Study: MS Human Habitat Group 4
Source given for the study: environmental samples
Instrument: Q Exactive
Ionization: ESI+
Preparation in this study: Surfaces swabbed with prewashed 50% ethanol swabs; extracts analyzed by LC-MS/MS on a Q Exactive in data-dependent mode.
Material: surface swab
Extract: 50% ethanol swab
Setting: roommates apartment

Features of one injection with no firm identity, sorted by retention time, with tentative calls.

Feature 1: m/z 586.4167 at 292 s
• 233.174 = 9 [C12H25O4+]
• 227.127 = 22 [C12H19O4+]
• 189.112 = 18 [C9H17O4+]
• 175.133 = 28 [C9H19O3+]
• 153.091 = 10 [C9H13O2+]
• 133.086 = 13
• 125.096 = 24 [C8H13O+]
• 117.091 = 68 [C6H13O2+]
• 115.076 = 8 [C6H11O2+]
• 107.086 = 8 [C8H11+]
• 97.102 = 17 [C7H13+]
• 95.086 = 7 [C7H11+]
• 89.060 = 24 [C4H9O2+]
• 87.045 = 100 [C4H7O2+]
ID: Tentative composition C28H60NO11+. (p = 0.59)

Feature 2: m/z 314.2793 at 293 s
• 314.279 = 8 [precursor]
• 272.277 = 4
• 271.274 = 20 [C16H35N2O+ loss of HNCO]
• 254.247 = 5 [C16H32NO+ loss of CH4N2O]
• 241.235 = 7
• 240.232 = 37 [C15H30NO+ loss of C2H6N2O]
• 134.081 = 3
• 132.113 = 4
• 116.090 = 6
• 115.087 = 100 [C5H11N2O+]
• 109.101 = 3
• 98.060 = 7 [C5H8NO+]
• 95.086 = 4 [C7H11+]
• 81.070 = 3
ID: C17H36N3O2+; most likely C17H35N3O2 as [M+H]+. No structure assigned. (p = 0.75).
Possible structures for C17H35N3O2 [M+H]+ (probability): N-[4-(carbamoylamino)butyl]dodecanamide, CCCCCCCCCCCC(=O)NCCCCNC(N)=O (0.38); N-[(2S)-1,5-diamino-1-oxopentan-2-yl]dodecanamide, CCCCCCCCCCCC(=O)NC(CCCN)C(N)=O (0.05); something else (0.57)

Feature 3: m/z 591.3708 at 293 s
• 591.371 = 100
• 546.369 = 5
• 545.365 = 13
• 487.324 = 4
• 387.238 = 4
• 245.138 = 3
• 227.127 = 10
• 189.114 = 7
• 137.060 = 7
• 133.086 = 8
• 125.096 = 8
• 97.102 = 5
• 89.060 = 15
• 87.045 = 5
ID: Neutral losses: CH2O2 to 545.365. By mass alone: 97.102 C7H13+, 89.060 C4H9O2+, 87.045 C4H7O2+.

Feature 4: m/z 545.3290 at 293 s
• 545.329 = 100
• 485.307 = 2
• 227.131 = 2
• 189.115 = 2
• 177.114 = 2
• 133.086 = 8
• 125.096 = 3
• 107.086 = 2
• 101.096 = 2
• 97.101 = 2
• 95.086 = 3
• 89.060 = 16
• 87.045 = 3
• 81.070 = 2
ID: Neutral losses: C2H4O2 to 485.307. By mass alone: 125.096 C8H13O+, 107.086 C8H11+, 101.096 C6H13O+, 97.101 C7H13+, 95.086 C7H11+, 89.060 C4H9O2+, 87.045 C4H7O2+, 81.070 C6H9+.

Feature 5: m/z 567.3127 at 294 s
• 567.316 = 83 [precursor]
• 379.211 = 31
• 227.127 = 40 [C12H19O4+]
• 189.112 = 39 [C9H17O4+]
• 153.091 = 95 [C9H13O2+]
• 133.086 = 51
• 125.096 = 48 [C8H13O+]
• 117.091 = 23 [C6H13O2+]
• 107.086 = 18 [C8H11+]
• 102.068 = 18
• 101.060 = 38 [C5H9O2+]
• 97.102 = 29 [C7H13+]
• 89.060 = 100 [C4H9O2+]
• 87.045 = 66 [C4H7O2+]
ID: Tentative composition C28H48NaO10+. Another ion of the same compound would help confirm this. (p = 0.73)

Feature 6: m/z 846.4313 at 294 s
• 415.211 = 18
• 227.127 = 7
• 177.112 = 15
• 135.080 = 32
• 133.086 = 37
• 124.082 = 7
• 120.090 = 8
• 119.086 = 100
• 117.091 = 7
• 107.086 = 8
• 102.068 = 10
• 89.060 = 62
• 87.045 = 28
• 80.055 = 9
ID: By mass alone: 119.086 C9H11+, 117.091 C6H13O2+, 107.086 C8H11+, 89.060 C4H9O2+, 87.045 C4H7O2+.

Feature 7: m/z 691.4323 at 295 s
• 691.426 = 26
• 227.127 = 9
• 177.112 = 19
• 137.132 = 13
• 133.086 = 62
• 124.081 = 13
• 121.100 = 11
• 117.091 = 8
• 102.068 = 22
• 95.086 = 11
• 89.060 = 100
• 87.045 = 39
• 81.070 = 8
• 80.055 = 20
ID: Candidate ion formulas, none certain: C39H64O8P+ (score 0.51, explains 85%). The first would be C39H63O8P as [M+H]+. Under C39H64O8P+: peaks explained: 227.127 C12H19O4+, 137.132 C10H17+, 117.091 C6H13O2+, 95.086 C7H11+, 87.045 C4H7O2+, 81.070 C6H9+.

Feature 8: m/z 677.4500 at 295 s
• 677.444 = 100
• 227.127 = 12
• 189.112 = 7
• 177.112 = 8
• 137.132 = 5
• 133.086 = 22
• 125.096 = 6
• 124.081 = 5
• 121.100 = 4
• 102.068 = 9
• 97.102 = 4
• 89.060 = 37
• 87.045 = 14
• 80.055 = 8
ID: By mass alone: 137.132 C10H17+, 97.102 C7H13+, 89.060 C4H9O2+, 87.045 C4H7O2+.

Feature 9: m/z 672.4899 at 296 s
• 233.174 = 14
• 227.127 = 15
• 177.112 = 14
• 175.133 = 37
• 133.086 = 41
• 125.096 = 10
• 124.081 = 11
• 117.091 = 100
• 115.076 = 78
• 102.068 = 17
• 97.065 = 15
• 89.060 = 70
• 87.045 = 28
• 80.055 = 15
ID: By mass alone: 117.091 C6H13O2+, 115.076 C6H11O2+, 97.065 C6H9O+, 89.060 C4H9O2+, 87.045 C4H7O2+.

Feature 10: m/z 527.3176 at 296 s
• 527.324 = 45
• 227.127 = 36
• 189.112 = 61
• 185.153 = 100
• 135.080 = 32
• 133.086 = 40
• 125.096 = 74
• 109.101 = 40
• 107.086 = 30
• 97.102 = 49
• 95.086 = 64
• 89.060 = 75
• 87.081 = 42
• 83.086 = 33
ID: Candidate ion formulas, none certain: C23H47N2O11+ (score 0.52, explains 96%). Under C23H47N2O11+: fragments: 227.127 C12H19O4+, 189.112 C9H17O4+, 185.153 C11H21O2+, 135.080 C9H11O+, 125.096 C8H13O+, 109.101 C8H13+, 107.086 C8H11+, 97.102 C7H13+, 95.086 C7H11+, 89.060 C4H9O2+, 87.081 C5H11O+, 83.086 C6H11+.

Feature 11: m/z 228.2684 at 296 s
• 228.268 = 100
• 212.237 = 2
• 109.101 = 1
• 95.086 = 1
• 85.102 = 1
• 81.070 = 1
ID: The ion is C15H34N+.

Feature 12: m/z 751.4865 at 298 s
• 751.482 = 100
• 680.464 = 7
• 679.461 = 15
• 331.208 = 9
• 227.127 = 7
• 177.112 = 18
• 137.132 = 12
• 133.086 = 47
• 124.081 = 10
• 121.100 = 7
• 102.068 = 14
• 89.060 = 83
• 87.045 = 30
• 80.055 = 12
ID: By mass alone: 137.132 C10H17+, 89.060 C4H9O2+, 87.045 C4H7O2+.

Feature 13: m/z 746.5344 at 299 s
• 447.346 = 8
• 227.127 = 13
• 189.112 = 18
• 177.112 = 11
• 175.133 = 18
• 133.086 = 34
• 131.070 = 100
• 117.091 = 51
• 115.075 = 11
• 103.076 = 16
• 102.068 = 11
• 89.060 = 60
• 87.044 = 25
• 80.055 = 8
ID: By mass alone: 117.091 C6H13O2+, 115.075 C6H11O2+, 103.076 C5H11O2+, 89.060 C4H9O2+, 87.044 C4H7O2+. Candidate ion formulas, none certain: C40H77NO9P+ (score 0.36, explains 87%).

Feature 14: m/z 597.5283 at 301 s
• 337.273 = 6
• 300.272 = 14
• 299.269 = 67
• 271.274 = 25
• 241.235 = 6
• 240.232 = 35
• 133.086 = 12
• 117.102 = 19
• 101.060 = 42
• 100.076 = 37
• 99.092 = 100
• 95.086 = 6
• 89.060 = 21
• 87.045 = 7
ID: Possibly a dimer of the ion at 299.269. By mass alone: 117.102 C5H13N2O+, 101.060 C5H9O2+, 100.076 C5H10NO+, 99.092 C5H11N2+, 95.086 C7H11+, 89.060 C4H9O2+, 87.045 C4H7O2+.

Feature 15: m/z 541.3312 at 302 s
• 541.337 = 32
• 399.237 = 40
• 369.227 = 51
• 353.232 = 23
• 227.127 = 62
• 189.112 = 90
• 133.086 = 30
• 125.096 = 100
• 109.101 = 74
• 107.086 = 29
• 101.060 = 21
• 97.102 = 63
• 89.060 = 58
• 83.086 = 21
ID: By mass alone: 109.101 C8H13+, 107.086 C8H11+, 101.060 C5H9O2+, 97.102 C7H13+, 89.060 C4H9O2+, 83.086 C6H11+. Candidate ion formulas, none certain: C28H49N2O6S+ (score 0.28, explains 100%).
